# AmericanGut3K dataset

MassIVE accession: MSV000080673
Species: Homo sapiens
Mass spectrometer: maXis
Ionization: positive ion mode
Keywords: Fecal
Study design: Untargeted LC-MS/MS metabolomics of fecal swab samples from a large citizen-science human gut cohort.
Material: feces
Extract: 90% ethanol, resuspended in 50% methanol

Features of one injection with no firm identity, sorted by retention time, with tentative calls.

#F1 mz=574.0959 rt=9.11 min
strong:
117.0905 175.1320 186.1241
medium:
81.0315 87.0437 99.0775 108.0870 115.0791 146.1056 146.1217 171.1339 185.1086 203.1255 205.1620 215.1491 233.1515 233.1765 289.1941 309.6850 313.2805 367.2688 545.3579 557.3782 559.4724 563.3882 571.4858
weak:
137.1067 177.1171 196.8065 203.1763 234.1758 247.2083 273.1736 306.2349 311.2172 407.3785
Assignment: Low-mass fragments fit 137.1067 C8H13N2+, 117.0905 C6H13O2+, 87.0437 C4H7O2+.

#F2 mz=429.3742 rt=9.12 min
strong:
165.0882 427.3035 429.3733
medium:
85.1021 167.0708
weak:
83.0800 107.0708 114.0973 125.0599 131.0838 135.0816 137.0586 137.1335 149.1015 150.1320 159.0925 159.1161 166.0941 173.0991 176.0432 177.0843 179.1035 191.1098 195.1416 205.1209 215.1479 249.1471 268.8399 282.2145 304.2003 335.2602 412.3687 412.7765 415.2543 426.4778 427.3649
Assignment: Low-mass fragments fit 159.1161 C12H15+, 131.0838 C10H11+, 125.0599 C7H9O2+.

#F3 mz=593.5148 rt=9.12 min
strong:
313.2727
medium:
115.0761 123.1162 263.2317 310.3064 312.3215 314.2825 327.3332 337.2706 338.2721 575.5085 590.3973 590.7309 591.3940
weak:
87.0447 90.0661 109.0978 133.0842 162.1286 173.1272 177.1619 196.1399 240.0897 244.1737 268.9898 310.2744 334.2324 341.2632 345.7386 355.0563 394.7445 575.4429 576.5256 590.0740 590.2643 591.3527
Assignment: Likely formula C37H68O5 ([M+H]+, ion C37H69O5+).
Fragment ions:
- 123.1162 C9H15+
- 177.1619 C13H21+
- 313.2727 C19H37O3+
- 337.2706 C21H37O3+

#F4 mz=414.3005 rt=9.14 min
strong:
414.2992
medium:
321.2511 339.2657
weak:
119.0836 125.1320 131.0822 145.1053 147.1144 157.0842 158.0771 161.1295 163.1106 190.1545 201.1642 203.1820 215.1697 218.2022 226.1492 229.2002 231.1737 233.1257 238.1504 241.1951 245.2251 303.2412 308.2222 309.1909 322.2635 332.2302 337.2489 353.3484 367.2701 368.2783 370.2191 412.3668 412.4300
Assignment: Tentative composition C26H40NO3+.

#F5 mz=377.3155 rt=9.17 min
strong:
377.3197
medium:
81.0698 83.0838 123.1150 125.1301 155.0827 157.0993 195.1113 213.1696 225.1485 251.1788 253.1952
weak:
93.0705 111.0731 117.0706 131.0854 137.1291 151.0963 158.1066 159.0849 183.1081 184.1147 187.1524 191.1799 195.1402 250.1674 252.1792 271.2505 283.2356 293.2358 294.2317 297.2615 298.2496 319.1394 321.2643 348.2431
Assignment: Low-mass fragments fit 157.0993 C12H13+, 131.0854 C10H11+, 81.0698 C6H9+.

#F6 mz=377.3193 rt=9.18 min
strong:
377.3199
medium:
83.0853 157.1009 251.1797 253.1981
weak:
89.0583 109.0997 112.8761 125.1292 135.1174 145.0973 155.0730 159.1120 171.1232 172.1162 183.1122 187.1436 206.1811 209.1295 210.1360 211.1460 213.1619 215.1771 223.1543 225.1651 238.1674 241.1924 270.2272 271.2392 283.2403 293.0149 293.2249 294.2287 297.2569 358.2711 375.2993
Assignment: Tentative composition C28H41+.

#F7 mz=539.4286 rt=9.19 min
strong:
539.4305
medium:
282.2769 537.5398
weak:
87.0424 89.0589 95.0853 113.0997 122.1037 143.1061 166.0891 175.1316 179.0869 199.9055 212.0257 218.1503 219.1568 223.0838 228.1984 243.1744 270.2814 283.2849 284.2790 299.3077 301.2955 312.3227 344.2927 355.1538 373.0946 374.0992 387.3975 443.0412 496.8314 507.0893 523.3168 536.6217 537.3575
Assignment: Low-mass fragments fit 143.1061 C8H15O2+, 95.0853 C7H11+, 89.0589 C4H9O2+.

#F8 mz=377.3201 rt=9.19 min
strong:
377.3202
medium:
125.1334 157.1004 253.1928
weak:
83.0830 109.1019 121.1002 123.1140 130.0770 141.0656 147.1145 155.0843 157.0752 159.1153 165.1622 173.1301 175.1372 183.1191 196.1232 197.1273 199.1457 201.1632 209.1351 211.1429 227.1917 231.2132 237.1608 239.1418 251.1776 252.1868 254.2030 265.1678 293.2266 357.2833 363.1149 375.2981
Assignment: Tentative composition C28H41+.

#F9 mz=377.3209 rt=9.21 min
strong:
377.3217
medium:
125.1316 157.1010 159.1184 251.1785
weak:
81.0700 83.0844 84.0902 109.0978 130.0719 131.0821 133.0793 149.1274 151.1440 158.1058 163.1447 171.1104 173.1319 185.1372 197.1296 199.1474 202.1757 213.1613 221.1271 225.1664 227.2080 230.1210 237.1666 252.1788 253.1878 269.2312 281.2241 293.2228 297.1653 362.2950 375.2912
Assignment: Tentative formulas, best first: C28H41+, score 0.69. Under C28H41+: main product ions: 293.2228 C22H29+, 281.2241 C21H29+, 251.1785 C19H23+, 213.1613 C16H21+, 199.1474 C15H19+, 173.1319 C13H17+, 157.1010 C12H13+, 125.1316 C9H17+, 83.0844 C6H11+, 81.0700 C6H9+.

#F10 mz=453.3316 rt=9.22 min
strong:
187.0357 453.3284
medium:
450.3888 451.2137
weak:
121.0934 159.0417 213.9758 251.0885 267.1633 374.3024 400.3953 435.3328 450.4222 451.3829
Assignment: Tentative composition C23H50O6P+. This scan alone may not settle the call.

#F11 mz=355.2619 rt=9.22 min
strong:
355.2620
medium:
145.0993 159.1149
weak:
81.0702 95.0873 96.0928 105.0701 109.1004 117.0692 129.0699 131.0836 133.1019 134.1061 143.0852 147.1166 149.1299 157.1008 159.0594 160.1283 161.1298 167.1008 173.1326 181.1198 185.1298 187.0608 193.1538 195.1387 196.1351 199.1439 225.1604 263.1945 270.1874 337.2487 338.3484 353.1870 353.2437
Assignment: Tentative composition C24H35O2+.

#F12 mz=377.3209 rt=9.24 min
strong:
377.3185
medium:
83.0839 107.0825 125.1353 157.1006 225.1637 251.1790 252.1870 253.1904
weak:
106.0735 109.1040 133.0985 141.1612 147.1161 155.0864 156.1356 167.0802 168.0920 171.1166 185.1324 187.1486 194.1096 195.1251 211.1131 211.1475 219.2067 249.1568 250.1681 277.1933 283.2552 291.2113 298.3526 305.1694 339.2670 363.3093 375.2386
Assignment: Likely formula C28H44O2 ([M+H-2H2O]+, ion C28H41+).

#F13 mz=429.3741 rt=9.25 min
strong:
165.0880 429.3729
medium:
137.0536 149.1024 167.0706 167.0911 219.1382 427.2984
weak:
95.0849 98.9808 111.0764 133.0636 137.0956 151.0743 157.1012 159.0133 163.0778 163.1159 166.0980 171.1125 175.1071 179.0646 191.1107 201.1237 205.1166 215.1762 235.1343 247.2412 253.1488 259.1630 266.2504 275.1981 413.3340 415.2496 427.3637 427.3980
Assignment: Ion formula C29H49O2+; adduct and structure open. This scan alone may not settle the call.

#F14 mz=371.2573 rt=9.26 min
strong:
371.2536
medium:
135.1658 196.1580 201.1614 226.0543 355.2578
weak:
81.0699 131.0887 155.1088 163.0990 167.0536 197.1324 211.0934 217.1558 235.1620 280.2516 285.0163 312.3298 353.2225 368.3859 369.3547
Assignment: Tentative composition C24H35O3+.

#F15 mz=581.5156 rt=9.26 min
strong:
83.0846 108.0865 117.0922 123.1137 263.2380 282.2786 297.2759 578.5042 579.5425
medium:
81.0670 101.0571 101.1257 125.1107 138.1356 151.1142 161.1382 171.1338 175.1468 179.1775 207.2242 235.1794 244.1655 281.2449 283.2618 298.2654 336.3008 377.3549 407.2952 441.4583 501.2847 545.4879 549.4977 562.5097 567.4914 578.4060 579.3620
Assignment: Ion formula C36H69O5+; adduct and structure open. This scan alone may not settle the call.

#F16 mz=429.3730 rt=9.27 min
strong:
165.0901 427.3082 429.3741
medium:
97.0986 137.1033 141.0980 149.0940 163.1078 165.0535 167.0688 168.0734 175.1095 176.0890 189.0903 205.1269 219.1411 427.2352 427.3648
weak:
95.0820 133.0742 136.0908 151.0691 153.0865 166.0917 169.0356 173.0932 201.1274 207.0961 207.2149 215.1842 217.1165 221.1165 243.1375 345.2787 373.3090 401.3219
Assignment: Neutral losses: C4H8 to 373.3090.
